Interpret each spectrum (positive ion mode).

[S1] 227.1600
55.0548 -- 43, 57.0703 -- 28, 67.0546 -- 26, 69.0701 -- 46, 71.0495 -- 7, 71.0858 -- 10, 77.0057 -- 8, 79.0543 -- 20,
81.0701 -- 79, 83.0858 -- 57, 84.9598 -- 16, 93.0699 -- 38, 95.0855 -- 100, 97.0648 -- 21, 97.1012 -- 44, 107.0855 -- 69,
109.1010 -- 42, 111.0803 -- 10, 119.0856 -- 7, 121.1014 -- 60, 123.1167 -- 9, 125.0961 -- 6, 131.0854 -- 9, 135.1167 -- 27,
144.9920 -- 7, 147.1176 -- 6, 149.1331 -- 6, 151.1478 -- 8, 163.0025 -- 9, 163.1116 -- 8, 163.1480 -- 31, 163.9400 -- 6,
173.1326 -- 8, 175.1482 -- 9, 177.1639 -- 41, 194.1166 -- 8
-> Low-mass fragments fit 149.1331 C11H17+, 71.0858 C5H11+, 67.0546 C5H7+, 57.0703 C4H9+, 55.0548 C4H7+. Formula: undetermined. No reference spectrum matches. Retention 4.9 min.

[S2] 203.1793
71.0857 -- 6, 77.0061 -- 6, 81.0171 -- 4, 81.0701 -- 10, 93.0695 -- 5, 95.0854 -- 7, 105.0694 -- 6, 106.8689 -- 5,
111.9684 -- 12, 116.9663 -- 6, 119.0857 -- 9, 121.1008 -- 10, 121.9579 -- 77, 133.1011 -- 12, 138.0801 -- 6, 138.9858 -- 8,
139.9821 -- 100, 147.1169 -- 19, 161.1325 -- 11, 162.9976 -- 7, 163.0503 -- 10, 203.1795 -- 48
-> Ion formula C15H23+; adduct and structure open. Much of the strong signal is not assigned to this ion. Retention 4.8 min.

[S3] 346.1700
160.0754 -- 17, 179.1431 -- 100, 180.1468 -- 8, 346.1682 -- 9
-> Likely formula C16H27NO5S ([M+H]+, ion C16H28NO5S+). (p = 0.88). Retention 4.7 min.
Annotated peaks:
  346.1682: C16H28NO5S+ precursor
  179.1431: C12H19O+
  160.0754: C10H10NO+
Possible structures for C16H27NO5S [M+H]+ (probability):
  CCCCCc1oc(CCC(=O)NCCS(=O)(=O)O)c(C)c1C (in silico): 0.21
  not listed: 0.79

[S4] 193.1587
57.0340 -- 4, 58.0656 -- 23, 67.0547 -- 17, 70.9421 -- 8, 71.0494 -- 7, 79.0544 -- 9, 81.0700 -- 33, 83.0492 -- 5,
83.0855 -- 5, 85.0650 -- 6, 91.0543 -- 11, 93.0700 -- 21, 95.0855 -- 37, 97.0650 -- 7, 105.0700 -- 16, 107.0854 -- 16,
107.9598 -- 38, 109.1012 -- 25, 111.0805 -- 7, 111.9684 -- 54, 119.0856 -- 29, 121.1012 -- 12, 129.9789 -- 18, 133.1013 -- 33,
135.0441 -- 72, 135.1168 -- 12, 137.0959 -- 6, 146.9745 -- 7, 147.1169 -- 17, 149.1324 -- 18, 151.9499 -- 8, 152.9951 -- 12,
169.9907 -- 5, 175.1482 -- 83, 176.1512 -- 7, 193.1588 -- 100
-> Likely formula C13H20O ([M+H]+, ion C13H21O+). (p = 0.77). Retention 4.7 min.
Annotated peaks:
  193.1588: C13H21O+ precursor
  175.1482: C13H19+ loss of H2O
  149.1324: C11H17+ loss of C2H4O
  147.1169: C11H15+ loss of C2H6O
  137.0959: C9H13O+ loss of C4H8
  135.1168: C10H15+ loss of C3H6O
  133.1013: C10H13+ loss of C3H8O
  121.1012: C9H13+ loss of C4H8O
  119.0856: C9H11+ loss of C4H10O
  111.0805: C7H11O+ loss of C6H10
  109.1012: C8H13+ loss of C5H8O
  107.0854: C8H11+ loss of C5H10O
  105.0700: C8H9+ loss of C5H12O
  97.0650: C6H9O+ loss of C7H12
  95.0855: C7H11+ loss of C6H10O
  93.0700: C7H9+
  91.0543: C7H7+
  85.0650: C5H9O+
  83.0855: C6H11+
  83.0492: C5H7O+
  81.0700: C6H9+
  79.0544: C6H7+
  71.0494: C4H7O+
  67.0547: C5H7+
  57.0340: C3H5O+

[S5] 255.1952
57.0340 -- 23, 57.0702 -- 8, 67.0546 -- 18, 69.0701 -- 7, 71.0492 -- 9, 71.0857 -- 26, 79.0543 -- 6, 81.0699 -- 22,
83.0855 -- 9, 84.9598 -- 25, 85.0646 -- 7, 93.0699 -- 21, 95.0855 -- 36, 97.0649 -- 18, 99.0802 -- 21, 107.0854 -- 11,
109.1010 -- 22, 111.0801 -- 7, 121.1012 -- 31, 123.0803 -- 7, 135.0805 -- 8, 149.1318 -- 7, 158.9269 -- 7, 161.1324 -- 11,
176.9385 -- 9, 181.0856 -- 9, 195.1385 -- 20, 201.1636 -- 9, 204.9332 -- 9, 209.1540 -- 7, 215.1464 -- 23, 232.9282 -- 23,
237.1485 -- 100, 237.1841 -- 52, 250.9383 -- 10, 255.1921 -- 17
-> Ion formula C15H27O3+; adduct and structure open. (p = 1.00). Retention 4.7 min.
Annotated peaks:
  237.1841: C15H25O2+ loss of H2O
  209.1540: C13H21O2+ loss of C2H6O
  201.1636: C15H21+ loss of 3 H2O
  195.1385: C12H19O2+ loss of C3H8O
  161.1324: C12H17+ loss of C3H10O3
  149.1318: C11H17+
  135.0805: C9H11O+
  123.0803: C8H11O+
  121.1012: C9H13+
  111.0801: C7H11O+
  109.1010: C8H13+
  107.0854: C8H11+
  99.0802: C6H11O+
  97.0649: C6H9O+
  95.0855: C7H11+
  93.0699: C7H9+
  85.0646: C5H9O+
  83.0855: C6H11+
  81.0699: C6H9+
  79.0543: C6H7+
  71.0857: C5H11+
  71.0492: C4H7O+
  69.0701: C5H9+
  67.0546: C5H7+
  57.0702: C4H9+
  57.0340: C3H5O+

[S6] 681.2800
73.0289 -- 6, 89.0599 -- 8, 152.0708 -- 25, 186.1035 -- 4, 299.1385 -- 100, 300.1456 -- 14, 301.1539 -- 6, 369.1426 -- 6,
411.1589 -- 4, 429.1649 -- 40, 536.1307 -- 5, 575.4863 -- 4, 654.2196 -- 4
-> Low-mass fragments fit 152.0708 C8H10NO2+, 89.0599 C4H9O2+, 73.0289 C3H5O2+. Formula: undetermined. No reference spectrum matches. Retention 4.7 min.

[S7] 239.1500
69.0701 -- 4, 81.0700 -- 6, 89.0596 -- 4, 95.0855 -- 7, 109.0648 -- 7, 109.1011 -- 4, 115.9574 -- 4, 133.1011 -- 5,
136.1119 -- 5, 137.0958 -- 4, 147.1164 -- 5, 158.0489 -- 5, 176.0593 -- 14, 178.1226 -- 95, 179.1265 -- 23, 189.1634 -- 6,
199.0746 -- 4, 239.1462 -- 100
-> Low-mass fragments fit 147.1164 C11H15+, 136.1119 C9H14N+, 95.0855 C7H11+, 81.0700 C6H9+. Ranked ion formulas (unconfirmed): C11H19N4O2+ 0.15. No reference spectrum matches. Retention 4.6 min.

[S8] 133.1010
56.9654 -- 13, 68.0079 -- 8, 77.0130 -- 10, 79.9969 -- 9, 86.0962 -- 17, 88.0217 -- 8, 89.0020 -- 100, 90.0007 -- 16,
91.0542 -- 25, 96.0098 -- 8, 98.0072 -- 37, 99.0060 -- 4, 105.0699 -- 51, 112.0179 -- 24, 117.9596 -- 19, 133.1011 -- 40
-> Neutral losses: C2H4 to 105.0699, C3H6 to 91.0542. Low-mass fragments fit 105.0699 C8H9+, 91.0542 C7H7+. Possible markers: 91.0542 (benzyl or tropylium). Formula: undetermined. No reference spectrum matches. Retention 4.8 min.

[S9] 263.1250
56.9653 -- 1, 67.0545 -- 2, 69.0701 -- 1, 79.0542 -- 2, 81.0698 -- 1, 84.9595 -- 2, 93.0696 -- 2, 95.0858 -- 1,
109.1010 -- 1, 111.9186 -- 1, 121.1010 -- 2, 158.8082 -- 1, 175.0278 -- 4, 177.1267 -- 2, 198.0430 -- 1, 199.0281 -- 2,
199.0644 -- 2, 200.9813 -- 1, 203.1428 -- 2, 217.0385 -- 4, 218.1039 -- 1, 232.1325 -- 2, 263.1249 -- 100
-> Ion formula C13H20NaO4+; adduct and structure open. This ion alone may not settle the call. Retention 4.8 min.

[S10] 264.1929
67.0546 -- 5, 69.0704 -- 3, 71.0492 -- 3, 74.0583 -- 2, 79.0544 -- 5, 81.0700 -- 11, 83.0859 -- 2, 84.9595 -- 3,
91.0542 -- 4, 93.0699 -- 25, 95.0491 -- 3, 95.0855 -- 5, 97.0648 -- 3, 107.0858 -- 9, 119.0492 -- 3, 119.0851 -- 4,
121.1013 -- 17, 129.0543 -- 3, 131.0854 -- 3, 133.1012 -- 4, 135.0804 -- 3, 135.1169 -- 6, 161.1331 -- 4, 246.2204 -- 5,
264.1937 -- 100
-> Best ion formula, uncertain: C14H27NNaO2+. This ion alone may not settle the call. (p = 0.71). Retention 5.1 min.
Annotated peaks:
  264.1937: C14H27NNaO2+ precursor
  161.1331: C12H17+
  135.1169: C10H15+
  135.0804: C9H11O+
  133.1012: C10H13+
  131.0854: C10H11+
  121.1013: C9H13+
  119.0851: C9H11+
  107.0858: C8H11+
  97.0648: C6H9O+
  95.0855: C7H11+
  95.0491: C6H7O+
  93.0699: C7H9+
  91.0542: C7H7+
  83.0859: C6H11+
  81.0700: C6H9+
  79.0544: C6H7+
  71.0492: C4H7O+
  69.0704: C5H9+
  67.0546: C5H7+

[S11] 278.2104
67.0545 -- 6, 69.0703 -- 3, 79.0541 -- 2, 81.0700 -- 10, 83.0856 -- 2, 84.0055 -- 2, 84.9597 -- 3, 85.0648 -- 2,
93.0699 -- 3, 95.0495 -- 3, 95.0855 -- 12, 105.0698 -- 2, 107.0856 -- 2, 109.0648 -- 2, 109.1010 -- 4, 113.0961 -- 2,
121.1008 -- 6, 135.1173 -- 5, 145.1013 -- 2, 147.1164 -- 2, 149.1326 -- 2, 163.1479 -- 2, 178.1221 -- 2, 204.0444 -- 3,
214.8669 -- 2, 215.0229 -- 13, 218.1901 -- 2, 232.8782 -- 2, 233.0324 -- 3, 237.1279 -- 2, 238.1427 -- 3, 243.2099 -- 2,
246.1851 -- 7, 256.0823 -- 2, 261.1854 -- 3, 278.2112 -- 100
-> Best ion formula, uncertain: C17H28NO2+. (p = 0.75). Retention 4.7 min.
Annotated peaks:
  278.2112: C17H28NO2+ precursor
  261.1854: C17H25O2+ loss of NH3
  246.1851: C16H24NO+ loss of CH4O
  218.1901: C15H24N+ loss of C2H4O2
  178.1221: C11H16NO+
  163.1479: C12H19+
  149.1326: C11H17+
  147.1164: C11H15+
  145.1013: C11H13+
  135.1173: C10H15+
  121.1008: C9H13+
  113.0961: C7H13O+
  109.1010: C8H13+
  109.0648: C7H9O+
  107.0856: C8H11+
  105.0698: C8H9+
  95.0855: C7H11+
  95.0495: C6H7O+
  93.0699: C7H9+
  85.0648: C5H9O+
  83.0856: C6H11+
  81.0700: C6H9+
  79.0541: C6H7+
  69.0703: C5H9+
  67.0545: C5H7+

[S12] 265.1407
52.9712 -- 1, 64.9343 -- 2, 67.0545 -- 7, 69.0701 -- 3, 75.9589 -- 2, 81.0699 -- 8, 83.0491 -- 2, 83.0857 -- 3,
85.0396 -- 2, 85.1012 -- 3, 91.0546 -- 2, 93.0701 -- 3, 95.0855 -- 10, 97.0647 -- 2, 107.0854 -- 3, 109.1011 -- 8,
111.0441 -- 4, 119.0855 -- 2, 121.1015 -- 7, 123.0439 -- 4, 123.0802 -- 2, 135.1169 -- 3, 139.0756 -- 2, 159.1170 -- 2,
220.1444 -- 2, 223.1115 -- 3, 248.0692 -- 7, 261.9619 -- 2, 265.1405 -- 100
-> Low-mass fragments fit 139.0756 C8H11O2+, 135.1169 C10H15+, 123.0802 C8H11O+, 121.1015 C9H13+, 111.0441 C6H7O2+, 109.1011 C8H13+, 107.0854 C8H11+, 97.0647 C6H9O+, 95.0855 C7H11+, 93.0701 C7H9+, 85.1012 C6H13+, 85.0396 C3H5N2O+, 83.0857 C6H11+, 83.0491 C5H7O+, 81.0699 C6H9+, 69.0701 C5H9+, 67.0545 C5H7+. Ranked ion formulas (unconfirmed): C11H17N6O2+ 0.29. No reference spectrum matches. Retention 5.0 min.

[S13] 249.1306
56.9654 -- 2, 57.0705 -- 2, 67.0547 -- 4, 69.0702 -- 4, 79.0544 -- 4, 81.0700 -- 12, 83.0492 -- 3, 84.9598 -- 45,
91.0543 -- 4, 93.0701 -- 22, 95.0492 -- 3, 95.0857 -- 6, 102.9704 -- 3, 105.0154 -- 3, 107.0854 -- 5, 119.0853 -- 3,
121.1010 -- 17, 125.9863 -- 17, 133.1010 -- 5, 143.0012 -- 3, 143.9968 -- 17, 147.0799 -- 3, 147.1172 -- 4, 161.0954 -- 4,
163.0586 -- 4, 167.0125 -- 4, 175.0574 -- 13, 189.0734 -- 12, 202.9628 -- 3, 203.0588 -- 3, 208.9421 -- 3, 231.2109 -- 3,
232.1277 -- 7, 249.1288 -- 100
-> Low-mass fragments fit 147.1172 C11H15+, 133.1010 C10H13+, 121.1010 C9H13+, 119.0853 C9H11+, 107.0854 C8H11+, 95.0857 C7H11+, 95.0492 C6H7O+, 93.0701 C7H9+, 91.0543 C7H7+, 83.0492 C5H7O+, 81.0700 C6H9+, 79.0544 C6H7+, 69.0702 C5H9+, 67.0547 C5H7+, 57.0705 C4H9+. Formula: undetermined. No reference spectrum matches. Retention 5.0 min.

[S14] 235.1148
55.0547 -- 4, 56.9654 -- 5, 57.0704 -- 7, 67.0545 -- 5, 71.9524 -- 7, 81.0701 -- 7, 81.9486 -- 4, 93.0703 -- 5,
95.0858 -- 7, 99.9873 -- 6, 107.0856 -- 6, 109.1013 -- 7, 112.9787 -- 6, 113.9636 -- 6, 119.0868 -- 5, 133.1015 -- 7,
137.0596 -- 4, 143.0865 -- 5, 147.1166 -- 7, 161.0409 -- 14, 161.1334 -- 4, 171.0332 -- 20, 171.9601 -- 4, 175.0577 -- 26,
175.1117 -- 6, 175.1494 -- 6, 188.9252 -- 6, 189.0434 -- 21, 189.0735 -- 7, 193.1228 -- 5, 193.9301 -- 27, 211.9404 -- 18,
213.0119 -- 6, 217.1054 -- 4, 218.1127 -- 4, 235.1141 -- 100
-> Best ion formula, uncertain: C14H19OS+. This scan alone may not settle the call. Retention 4.6 min.

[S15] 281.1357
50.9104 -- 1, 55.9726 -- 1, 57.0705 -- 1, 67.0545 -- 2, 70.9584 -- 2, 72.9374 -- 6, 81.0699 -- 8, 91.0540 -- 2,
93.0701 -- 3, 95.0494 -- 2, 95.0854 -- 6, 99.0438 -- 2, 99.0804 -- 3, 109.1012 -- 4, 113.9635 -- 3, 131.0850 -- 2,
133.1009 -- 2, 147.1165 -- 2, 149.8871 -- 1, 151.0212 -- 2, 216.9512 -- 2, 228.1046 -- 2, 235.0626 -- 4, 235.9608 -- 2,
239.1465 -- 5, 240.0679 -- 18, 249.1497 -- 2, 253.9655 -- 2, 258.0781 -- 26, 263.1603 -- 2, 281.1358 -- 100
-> Best ion formula, uncertain: C13H22NaO5+. Retention 4.7 min.

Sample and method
Source: Mus musculus
Instrument: Q Exactive
Treatment: control (no sleep deprivation)
Extract: methanol-water (4:1)
Method: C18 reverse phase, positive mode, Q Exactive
Strain: C57BL/6N
Health: healthy
Material: serum
Data set: ONR Primary - plasma
